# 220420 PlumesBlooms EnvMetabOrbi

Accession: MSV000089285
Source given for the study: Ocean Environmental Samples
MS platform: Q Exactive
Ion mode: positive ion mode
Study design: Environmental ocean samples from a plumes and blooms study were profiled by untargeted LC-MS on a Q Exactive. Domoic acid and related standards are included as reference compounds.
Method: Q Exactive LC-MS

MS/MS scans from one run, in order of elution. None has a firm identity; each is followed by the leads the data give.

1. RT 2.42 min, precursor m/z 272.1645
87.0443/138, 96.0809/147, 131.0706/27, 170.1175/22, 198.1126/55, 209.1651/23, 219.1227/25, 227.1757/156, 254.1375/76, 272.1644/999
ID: Ion formula probably C17H22NO2+.

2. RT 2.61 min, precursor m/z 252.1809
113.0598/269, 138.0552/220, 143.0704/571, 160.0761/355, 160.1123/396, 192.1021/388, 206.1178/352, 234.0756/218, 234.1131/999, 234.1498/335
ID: No formula scored well. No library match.

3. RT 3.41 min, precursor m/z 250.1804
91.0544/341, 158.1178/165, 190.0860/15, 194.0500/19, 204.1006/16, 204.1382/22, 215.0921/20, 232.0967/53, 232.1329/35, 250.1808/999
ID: Tentative formulas, best first: C15H24NO2+ (score 0.84, explains 44%). The first would be C15H23NO2 as [M+H]+. If C15H24NO2+: fragments: 204.1382 C13H18NO+, 158.1178 C8H16NO2+, 91.0544 C7H7+. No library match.

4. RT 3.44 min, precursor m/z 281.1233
103.0391/211 [C4H7O3+], 103.0755/171 [C5H11O2+], 117.0548/999 [C5H9O3+], 124.0759/97, 181.0978/122, 182.1010/315, 249.0877/110, 249.1245/224, 263.1395/230, 264.1237/193
ID: Ion C11H21O8+, likely [M+H]+ of C11H20O8; structure open. Estimated probability 0.86.
Chance of each structure for C11H20O8 [M+H]+: COC(=O)COCCOCCOCCOCC(=O)O, p=0.26; not listed, p=0.74

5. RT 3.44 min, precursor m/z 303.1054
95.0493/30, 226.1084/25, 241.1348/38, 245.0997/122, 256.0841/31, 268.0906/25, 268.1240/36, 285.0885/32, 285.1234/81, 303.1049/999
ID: Ion formula probably C11H20NaO8+. Another ion of the same compound would help confirm this.

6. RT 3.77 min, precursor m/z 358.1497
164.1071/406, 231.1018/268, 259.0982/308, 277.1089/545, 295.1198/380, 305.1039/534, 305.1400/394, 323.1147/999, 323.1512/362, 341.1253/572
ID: Composition C16H24NO8+; not identified further. A better scan would help confirm this.

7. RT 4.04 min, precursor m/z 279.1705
86.0966/999 [C5H12N+], 120.0809/119 [C8H10N+], 124.0520/64, 149.0236/51 [C8H5O3+], 166.0865/146 [C9H12NO2+], 204.9684/264, 215.1193/102, 247.1445/53 [C14H19N2O2+], 261.0872/53, 279.1712/202 [C15H23N2O3+ precursor]
ID: [M+H]+ of C15H22N2O3; a weak lead is H-Leu-Phe-OH, CC(C)CC(N)C(=O)NC(Cc1ccccc1)C(=O)O or something close to it. Class: Carboxylic acids and derivatives. Estimated probability 0.56.
Chance of each structure for C15H22N2O3 [M+H]+: H-Leu-Phe-OH, CC(C)CC(N)C(=O)NC(Cc1ccccc1)C(=O)O, p=0.26; H-Ile-Phe, CCC(C)C(N)C(=O)NC(Cc1ccccc1)C(=O)O, p=0.07; not listed, p=0.67

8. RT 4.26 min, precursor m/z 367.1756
81.0338/99 [C5H5O+], 83.0494/81 [C5H7O+], 85.0286/102 [C4H5O2+], 121.0286/999 [C7H5O2+], 129.0548/143 [C6H9O3+], 137.0600/66 [C8H9O2+], 151.0756/73 [C9H11O2+], 177.0912/231 [C11H13O2+], 203.1068/217 [C13H15O2+], 367.1805/106
ID: Ion formula probably C19H27O7+. Estimated probability 0.57.

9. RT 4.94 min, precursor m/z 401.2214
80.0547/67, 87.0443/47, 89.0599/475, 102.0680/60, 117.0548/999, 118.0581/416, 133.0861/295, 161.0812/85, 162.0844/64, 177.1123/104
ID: Ion formula probably C16H34NO10+. What was isolated is the M+1 isotope of that ion. Estimated probability 0.64.

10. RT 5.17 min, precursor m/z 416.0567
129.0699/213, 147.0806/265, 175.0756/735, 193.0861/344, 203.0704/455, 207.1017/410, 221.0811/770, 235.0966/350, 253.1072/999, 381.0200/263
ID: Mass differences fit H2O + NH3 to 381.0200. Small ions: 129.0699 C10H9+. Tentative formulas, best first: C10H20NNaO13P+ (score 0.10, explains 82%). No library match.

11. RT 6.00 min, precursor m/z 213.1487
99.0442/569 [C5H7O2+], 121.1013/457 [C9H13+], 125.0962/287 [C8H13O+], 135.0806/195 [C9H11O+], 135.1169/245 [C10H15+], 153.0912/265 [C9H13O2+], 163.1120/265 [C11H15O+], 181.0862/999, 181.1221/301 [C11H17O2+], 213.1483/484 [C12H21O3+ precursor]
ID: Ion C12H21O3+, likely [M+H]+ of C12H20O3; structure open. Estimated probability 0.76.

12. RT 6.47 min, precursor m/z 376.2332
89.0599/538 [C4H9O2+], 93.0700/165 [C7H9+], 121.0650/999 [C8H9O+], 133.0861/340 [C6H13O3+], 165.0913/548 [C10H13O2+], 209.1169/176, 309.1338/142, 327.1440/105, 359.1494/98, 359.2054/241
ID: [M+NH4]+ of C18H30O7, probably OCCOCCOCCOCCOCCOCCOc1ccccc1. Class: Phenol ethers. Estimated probability 0.74.
Chance of each structure for C18H30O7 [M+NH4]+: OCCOCCOCCOCCOCCOCCOc1ccccc1, p=0.74; not listed, p=0.26

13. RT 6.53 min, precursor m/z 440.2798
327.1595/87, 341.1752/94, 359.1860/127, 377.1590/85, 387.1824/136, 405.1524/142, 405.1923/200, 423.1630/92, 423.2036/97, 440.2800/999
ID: No formula scored well. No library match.

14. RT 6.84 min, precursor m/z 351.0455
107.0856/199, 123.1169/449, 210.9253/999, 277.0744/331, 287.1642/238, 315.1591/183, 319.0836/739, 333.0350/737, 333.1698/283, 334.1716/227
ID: Mass differences fit H2O to 333.0350. Small ions: 123.1169 C9H15+, 107.0856 C8H11+. No formula scored well. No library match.

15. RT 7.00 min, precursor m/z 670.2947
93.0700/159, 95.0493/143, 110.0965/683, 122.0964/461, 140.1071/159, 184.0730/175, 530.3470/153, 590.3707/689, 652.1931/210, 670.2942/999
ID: Small ions: 140.1071 C8H14NO+, 122.0964 C8H12N+, 110.0965 C7H12N+, 95.0493 C6H7O+, 93.0700 C7H9+. No formula scored well. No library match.

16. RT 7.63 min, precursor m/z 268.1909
95.0856/572 [C7H11+], 121.0649/881 [C8H9O+], 121.1013/520 [C9H13+], 177.1639/794 [C13H21+], 187.1483/441 [C14H19+], 205.1591/760 [C14H21O+], 208.1417/999, 218.1261/478, 236.1367/786, 251.1643/808 [C15H23O3+]
ID: Ion C15H26NO3+, likely [M+NH4]+ of C15H22O3; structure open. Estimated probability 0.90.

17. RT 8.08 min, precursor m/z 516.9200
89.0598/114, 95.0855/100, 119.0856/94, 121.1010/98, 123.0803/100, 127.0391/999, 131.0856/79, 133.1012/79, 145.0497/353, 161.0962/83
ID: Small ions: 145.0497 C6H9O4+, 133.1012 C10H13+, 131.0856 C10H11+, 127.0391 C6H7O3+, 123.0803 C8H11O+, 121.1010 C9H13+, 119.0856 C9H11+, 95.0855 C7H11+, 89.0598 C4H9O2+. No formula scored well. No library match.

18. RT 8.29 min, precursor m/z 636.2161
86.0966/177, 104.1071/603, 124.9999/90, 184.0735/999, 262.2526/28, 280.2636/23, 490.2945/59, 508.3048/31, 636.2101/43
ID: Small ions: 104.1071 C5H14NO+, 86.0966 C5H12N+. Often a marker: 104.1071 (choline); isomers are possible. No formula scored well. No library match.

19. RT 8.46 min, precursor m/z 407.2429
99.0441/223 [C5H7O2+], 107.0858/170 [C8H11+], 121.1016/170 [C9H13+], 133.1013/301 [C10H13+], 161.0965/276 [C11H13O+], 193.1222/204 [C12H17O2+], 211.1328/197 [C12H19O3+], 237.1465/168, 315.1959/168 [C20H27O3+], 375.2182/999
ID: Ion C23H35O6+, likely [M+H]+ of C23H34O6; structure open. Estimated probability 0.93.

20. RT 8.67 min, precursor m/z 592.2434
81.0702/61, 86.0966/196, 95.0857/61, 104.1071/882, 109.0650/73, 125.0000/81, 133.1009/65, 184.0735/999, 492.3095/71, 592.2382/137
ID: Tentative formulas, best first: C26H44NO10P2+ (score 0.51, explains 92%). If C26H44NO10P2+: main product ions: 184.0735 C5H15NO4P+, 133.1009 C10H13+, 125.0000 C2H6O4P+, 109.0650 C7H9O+, 104.1071 C5H14NO+, 95.0857 C7H11+, 86.0966 C5H12N+, 81.0702 C6H9+. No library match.

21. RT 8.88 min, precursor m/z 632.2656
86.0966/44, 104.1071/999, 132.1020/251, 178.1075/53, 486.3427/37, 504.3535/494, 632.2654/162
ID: Small ions: 132.1020 C6H14NO2+, 104.1071 C5H14NO+. Often a marker: 104.1071 (choline); isomers are possible. No formula scored well. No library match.

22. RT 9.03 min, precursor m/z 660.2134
86.0966/209 [C5H12N+], 95.0493/108 [C6H7O+], 104.1070/999 [C5H14NO+], 109.0645/97 [C7H9O+], 131.0852/112 [C10H11+], 184.0735/143 [C9H12O4+•], 313.3235/242, 314.3257/136, 349.2359/154, 473.2282/530
ID: Ion formula probably C28H38NO17+. Estimated probability 0.70.

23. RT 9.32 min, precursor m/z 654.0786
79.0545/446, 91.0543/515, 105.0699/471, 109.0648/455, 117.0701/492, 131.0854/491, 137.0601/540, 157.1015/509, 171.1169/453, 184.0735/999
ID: Tentative formulas, best first: C22H24NO22+ (score 0.77, explains 100%). If C22H24NO22+: fragments: 171.1169 C13H15+, 157.1015 C12H13+, 137.0601 C8H9O2+, 131.0854 C10H11+, 117.0701 C9H9+, 109.0648 C7H9O+, 105.0699 C8H9+, 91.0543 C7H7+, 79.0545 C6H7+. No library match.

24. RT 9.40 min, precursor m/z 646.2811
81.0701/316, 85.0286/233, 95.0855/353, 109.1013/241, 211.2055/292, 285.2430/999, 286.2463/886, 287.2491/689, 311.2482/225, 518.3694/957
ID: Small ions: 109.1013 C8H13+, 95.0855 C7H11+, 85.0286 C4H5O2+, 81.0701 C6H9+. No formula scored well. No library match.

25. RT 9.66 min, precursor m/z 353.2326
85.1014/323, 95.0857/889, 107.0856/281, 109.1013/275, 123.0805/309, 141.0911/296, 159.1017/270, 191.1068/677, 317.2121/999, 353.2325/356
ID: Mass differences fit 2 H2O to 317.2121. Small ions: 159.1017 C8H15O3+, 141.0911 C8H13O2+, 123.0805 C8H11O+, 109.1013 C8H13+, 107.0856 C8H11+, 95.0857 C7H11+, 85.1014 C6H13+. No formula scored well. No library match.

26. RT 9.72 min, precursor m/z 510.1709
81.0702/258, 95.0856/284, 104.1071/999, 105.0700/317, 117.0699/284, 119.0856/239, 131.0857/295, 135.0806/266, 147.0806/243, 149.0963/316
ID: Small ions: 149.0963 C10H13O+, 135.0806 C9H11O+, 131.0857 C10H11+, 119.0856 C9H11+, 117.0699 C9H9+, 105.0700 C8H9+, 104.1071 C5H14NO+, 95.0856 C7H11+, 81.0702 C6H9+. Often a marker: 104.1071 (choline); isomers are possible. Tentative formulas, best first: C34H24NO4+ (score 0.37, explains 100%). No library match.

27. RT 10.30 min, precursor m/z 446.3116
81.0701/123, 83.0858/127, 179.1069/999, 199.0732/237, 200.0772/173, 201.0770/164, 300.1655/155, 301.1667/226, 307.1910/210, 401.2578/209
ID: Small ions: 83.0858 C6H11+, 81.0701 C6H9+. No formula scored well. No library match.

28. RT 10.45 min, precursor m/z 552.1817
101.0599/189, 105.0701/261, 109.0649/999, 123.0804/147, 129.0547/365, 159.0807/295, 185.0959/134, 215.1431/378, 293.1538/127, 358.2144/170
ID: Small ions: 129.0547 C6H9O3+, 123.0804 C8H11O+, 109.0649 C7H9O+, 105.0701 C8H9+, 101.0599 C5H9O2+. Tentative formulas, best first: C24H30N3O12+ (score 0.08, explains 96%). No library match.

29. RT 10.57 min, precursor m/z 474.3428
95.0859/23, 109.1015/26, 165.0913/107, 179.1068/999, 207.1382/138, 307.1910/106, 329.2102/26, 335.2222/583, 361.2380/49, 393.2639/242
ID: Small ions: 165.0913 C10H13O2+. Tentative formulas, best first: C25H48NO7+ (score 0.38, explains 77%). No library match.

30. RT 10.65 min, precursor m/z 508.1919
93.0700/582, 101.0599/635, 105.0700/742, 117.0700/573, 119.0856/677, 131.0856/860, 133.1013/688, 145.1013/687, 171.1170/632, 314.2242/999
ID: Small ions: 171.1170 C13H15+, 145.1013 C11H13+, 133.1013 C10H13+, 131.0856 C10H11+, 119.0856 C9H11+, 117.0700 C9H9+, 105.0700 C8H9+, 101.0599 C5H9O2+, 93.0700 C7H9+. Tentative formulas, best first: C25H35NO6PS+ (score 0.11, explains 100%). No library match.

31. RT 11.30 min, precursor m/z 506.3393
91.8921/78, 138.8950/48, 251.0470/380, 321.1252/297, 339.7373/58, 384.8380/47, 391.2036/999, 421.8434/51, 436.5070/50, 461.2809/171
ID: Mass differences fit C2H7N to 461.2809. Tentative formulas, best first: C29H49NO4P+ (score 0.29, explains 65%). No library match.

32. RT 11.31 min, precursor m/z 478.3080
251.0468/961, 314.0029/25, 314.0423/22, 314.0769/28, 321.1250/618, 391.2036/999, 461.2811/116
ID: Mass differences fit NH3 to 461.2811. Tentative formulas, best first: C27H45NO4P+ (score 0.86, explains 78%); C32H41NNaO+ (score 0.11, explains 78%). If C27H45NO4P+: assigned ions: 461.2811 C27H42O4P+, 391.2036 C22H32O4P+, 321.1250 C17H22O4P+, 251.0468 C12H12O4P+. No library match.
